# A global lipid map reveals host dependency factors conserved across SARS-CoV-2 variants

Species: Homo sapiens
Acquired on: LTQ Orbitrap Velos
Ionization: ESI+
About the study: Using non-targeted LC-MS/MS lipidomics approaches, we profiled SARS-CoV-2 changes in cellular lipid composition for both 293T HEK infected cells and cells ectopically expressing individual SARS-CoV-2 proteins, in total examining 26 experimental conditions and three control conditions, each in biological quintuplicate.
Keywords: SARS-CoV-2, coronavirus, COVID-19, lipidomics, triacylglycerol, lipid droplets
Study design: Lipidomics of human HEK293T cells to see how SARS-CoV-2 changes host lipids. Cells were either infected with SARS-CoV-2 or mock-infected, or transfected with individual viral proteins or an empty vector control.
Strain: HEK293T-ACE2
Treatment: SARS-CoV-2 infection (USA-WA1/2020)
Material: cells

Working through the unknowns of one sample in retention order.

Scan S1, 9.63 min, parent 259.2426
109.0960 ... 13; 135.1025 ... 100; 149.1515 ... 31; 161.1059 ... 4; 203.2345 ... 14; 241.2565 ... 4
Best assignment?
The ion is C19H31+. A better scan would help confirm this. Some main peaks are unassigned, so the spectrum may be mixed.

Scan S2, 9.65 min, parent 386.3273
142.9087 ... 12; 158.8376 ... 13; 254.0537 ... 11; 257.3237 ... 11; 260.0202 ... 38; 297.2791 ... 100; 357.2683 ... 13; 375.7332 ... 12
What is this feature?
The ion is C22H44NO4+.

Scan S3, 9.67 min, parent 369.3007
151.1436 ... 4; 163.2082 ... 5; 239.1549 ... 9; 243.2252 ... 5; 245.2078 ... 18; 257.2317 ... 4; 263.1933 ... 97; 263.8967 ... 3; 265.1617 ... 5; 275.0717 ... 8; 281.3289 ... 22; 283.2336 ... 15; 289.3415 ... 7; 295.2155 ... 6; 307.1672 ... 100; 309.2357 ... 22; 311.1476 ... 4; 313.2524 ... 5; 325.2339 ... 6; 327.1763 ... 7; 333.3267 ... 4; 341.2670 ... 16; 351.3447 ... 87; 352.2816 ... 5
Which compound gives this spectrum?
Ion formula probably C22H41O4+. Some main peaks are unassigned, so the spectrum may be mixed.

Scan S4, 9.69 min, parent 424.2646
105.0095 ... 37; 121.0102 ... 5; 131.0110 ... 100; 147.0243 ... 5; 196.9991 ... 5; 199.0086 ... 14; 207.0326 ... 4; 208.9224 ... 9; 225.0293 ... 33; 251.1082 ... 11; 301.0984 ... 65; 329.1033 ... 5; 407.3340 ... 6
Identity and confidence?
The ion is C30H34NO+. A better scan would help confirm this. Some main peaks are unassigned, so the spectrum may be mixed.

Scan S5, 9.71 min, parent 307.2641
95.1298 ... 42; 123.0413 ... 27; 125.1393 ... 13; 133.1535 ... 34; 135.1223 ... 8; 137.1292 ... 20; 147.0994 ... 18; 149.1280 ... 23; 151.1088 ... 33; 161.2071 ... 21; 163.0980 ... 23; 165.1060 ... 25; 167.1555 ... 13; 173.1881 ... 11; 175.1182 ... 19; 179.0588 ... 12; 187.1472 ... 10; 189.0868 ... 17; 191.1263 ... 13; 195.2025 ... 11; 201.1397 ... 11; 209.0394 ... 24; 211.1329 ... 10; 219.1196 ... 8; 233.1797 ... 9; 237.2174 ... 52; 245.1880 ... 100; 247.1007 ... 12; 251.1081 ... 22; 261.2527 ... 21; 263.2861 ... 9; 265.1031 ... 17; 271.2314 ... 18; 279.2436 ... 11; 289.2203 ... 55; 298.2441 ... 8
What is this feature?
The ion is C20H35O2+. A better scan would help confirm this. Some main peaks are unassigned, so the spectrum may be mixed.

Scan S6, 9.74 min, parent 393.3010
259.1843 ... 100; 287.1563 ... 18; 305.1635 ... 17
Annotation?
Ion formula probably C24H41O4+. A better scan would help confirm this. Some main peaks are unassigned, so the spectrum may be mixed.

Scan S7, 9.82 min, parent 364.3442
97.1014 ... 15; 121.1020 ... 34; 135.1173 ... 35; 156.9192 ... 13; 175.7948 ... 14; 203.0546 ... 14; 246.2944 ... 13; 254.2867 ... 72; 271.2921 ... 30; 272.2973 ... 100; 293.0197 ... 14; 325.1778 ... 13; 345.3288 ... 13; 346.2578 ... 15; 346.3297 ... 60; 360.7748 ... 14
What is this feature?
Fragments with one fitting formula: 135.1173 C10H15+, 121.1020 C9H13+, 97.1014 C7H13+. No confident formula. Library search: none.

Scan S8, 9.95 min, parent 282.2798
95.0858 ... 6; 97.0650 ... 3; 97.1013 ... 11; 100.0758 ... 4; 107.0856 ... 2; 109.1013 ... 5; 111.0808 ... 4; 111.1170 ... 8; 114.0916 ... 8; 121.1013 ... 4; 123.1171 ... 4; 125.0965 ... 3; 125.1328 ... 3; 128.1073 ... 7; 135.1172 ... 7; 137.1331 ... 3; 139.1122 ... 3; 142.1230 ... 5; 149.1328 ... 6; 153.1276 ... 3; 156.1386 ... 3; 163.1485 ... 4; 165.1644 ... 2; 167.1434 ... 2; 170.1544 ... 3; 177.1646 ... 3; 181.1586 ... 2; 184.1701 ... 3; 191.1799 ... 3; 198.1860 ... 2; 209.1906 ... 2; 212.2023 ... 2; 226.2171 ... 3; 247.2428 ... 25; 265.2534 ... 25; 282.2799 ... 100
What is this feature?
A weak lead: FA 18:1 amide, C18H35NO, [M+H]+.
Assigned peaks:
- 95.0858 C7H11+
- 97.0650 C6H9O+
- 97.1013 C7H13+
- 100.0758 C5H10NO+
- 107.0856 C8H11+
- 109.1013 C8H13+
- 111.0808 C7H11O+
- 111.1170 C8H15+
- 114.0916 C6H12NO+
- 121.1013 C9H13+
- 123.1171 C9H15+
- 125.0965 C8H13O+
- 125.1328 C9H17+
- 128.1073 C7H14NO+
- 135.1172 C10H15+
- 137.1331 C10H17+
- 139.1122 C9H15O+
- 142.1230 C8H16NO+
- 149.1328 C11H17+
- 153.1276 C10H17O+
- 156.1386 C9H18NO+
- 165.1644 C12H21+
- 167.1434 C11H19O+
- 170.1544 C10H20NO+
- 181.1586 C12H21O+
- 184.1701 C11H22NO+ loss of C7H14
- 198.1860 C12H24NO+ loss of C6H12
- 209.1906 C14H25O+ loss of C4H11N
- 212.2023 C13H26NO+ loss of C5H10
- 226.2171 C14H28NO+ loss of C4H8
- 247.2428 C18H31+ loss of H2O + NH3
- 265.2534 C18H33O+ loss of NH3
- 282.2799 precursor

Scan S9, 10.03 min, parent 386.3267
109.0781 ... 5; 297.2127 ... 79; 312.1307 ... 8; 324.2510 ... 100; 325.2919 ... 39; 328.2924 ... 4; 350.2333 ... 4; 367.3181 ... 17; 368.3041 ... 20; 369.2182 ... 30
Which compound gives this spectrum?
Ion formula probably C22H44NO4+. A better scan would help confirm this. Some main peaks are unassigned, so the spectrum may be mixed.

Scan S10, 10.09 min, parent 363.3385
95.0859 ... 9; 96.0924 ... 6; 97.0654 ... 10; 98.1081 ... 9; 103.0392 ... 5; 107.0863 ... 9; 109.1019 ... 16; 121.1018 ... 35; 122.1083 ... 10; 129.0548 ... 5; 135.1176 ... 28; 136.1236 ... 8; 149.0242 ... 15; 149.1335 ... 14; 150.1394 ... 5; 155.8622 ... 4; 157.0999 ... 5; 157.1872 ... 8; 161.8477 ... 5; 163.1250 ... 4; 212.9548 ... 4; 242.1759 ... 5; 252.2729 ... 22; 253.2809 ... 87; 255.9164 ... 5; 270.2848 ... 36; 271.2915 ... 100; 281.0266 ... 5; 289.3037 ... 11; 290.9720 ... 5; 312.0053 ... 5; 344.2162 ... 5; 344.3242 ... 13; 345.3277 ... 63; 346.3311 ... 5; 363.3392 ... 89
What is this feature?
Neutral losses: H2O to 345.3277. Fragments with one fitting formula: 149.1335 C11H17+, 135.1176 C10H15+, 129.0548 C6H9O3+, 121.1018 C9H13+, 109.1019 C8H13+, 107.0863 C8H11+, 97.0654 C6H9O+, 95.0859 C7H11+. No confident formula. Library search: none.

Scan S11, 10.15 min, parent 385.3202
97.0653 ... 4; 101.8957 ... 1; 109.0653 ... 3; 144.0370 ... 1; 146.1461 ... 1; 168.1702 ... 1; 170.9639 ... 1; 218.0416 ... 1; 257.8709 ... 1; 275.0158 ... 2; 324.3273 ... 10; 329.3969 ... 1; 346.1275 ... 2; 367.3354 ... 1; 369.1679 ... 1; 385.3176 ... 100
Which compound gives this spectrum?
Fragments with one fitting formula: 109.0653 C7H9O+, 97.0653 C6H9O+. No confident formula. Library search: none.

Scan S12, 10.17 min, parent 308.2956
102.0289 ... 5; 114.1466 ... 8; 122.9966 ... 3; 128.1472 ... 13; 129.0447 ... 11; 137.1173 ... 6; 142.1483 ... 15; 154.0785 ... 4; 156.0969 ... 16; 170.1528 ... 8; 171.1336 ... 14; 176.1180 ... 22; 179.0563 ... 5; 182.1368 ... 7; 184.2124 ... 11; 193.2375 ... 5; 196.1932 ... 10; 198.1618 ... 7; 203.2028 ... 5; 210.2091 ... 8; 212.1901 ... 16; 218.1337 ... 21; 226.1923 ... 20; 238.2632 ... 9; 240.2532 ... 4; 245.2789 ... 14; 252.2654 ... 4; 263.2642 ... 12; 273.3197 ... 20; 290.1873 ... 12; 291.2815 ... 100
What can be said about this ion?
Ion formula probably C20H38NO+. A better scan would help confirm this. Some main peaks are unassigned, so the spectrum may be mixed.

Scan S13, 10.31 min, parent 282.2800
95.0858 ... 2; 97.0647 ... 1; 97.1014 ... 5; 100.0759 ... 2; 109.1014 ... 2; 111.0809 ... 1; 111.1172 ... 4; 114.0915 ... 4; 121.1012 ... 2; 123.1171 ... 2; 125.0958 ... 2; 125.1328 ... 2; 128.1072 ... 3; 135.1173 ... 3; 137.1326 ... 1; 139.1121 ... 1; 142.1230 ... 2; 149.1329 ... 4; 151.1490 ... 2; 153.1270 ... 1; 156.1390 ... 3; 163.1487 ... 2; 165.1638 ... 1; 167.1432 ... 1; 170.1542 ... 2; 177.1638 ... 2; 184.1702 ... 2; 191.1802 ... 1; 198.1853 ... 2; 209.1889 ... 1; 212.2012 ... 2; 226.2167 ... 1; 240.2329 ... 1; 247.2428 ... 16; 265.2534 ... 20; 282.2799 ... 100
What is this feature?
A weak lead: FA 18:1 amide, C18H35NO, [M+H]+.
Assigned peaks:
- 95.0858 C7H11+
- 97.0647 C6H9O+
- 97.1014 C7H13+
- 100.0759 C5H10NO+
- 109.1014 C8H13+
- 111.0809 C7H11O+
- 111.1172 C8H15+
- 114.0915 C6H12NO+
- 121.1012 C9H13+
- 123.1171 C9H15+
- 125.0958 C8H13O+
- 125.1328 C9H17+
- 128.1072 C7H14NO+
- 135.1173 C10H15+
- 137.1326 C10H17+
- 139.1121 C9H15O+
- 142.1230 C8H16NO+
- 149.1329 C11H17+
- 151.1490 C11H19+
- 153.1270 C10H17O+
- 156.1390 C9H18NO+
- 165.1638 C12H21+
- 167.1432 C11H19O+
- 170.1542 C10H20NO+
- 184.1702 C11H22NO+ loss of C7H14
- 198.1853 C12H24NO+ loss of C6H12
- 212.2012 C13H26NO+ loss of C5H10
- 226.2167 C14H28NO+ loss of C4H8
- 247.2428 C18H31+ loss of H2O + NH3
- 265.2534 C18H33O+ loss of NH3
- 282.2799 precursor

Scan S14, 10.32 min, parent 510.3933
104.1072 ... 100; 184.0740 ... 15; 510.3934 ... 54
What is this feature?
Probably LPC O-18:0, C26H56NO6P, as [M+H]+.
Assigned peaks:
- 104.1072 C5H14NO+
- 184.0740 C5H15NO4P+
- 510.3934 precursor

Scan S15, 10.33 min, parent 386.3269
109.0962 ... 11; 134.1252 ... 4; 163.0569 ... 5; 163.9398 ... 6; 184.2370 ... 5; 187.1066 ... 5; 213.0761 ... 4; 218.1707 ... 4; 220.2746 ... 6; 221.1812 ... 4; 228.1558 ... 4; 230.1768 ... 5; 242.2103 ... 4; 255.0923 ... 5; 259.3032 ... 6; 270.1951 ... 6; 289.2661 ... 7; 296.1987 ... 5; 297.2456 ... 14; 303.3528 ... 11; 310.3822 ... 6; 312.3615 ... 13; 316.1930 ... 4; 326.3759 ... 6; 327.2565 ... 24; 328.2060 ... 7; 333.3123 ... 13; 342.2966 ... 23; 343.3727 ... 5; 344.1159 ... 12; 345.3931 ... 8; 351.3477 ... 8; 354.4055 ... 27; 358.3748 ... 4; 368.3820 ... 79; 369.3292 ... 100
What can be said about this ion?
Ion formula probably C22H44NO4+. A better scan would help confirm this. Some main peaks are unassigned, so the spectrum may be mixed.

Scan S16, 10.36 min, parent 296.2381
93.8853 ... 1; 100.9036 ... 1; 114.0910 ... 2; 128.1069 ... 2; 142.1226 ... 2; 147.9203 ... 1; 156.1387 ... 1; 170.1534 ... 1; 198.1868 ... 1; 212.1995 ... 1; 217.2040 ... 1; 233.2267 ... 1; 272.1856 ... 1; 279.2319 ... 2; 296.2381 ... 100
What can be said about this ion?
Ion formula probably C21H30N+. A better scan would help confirm this.
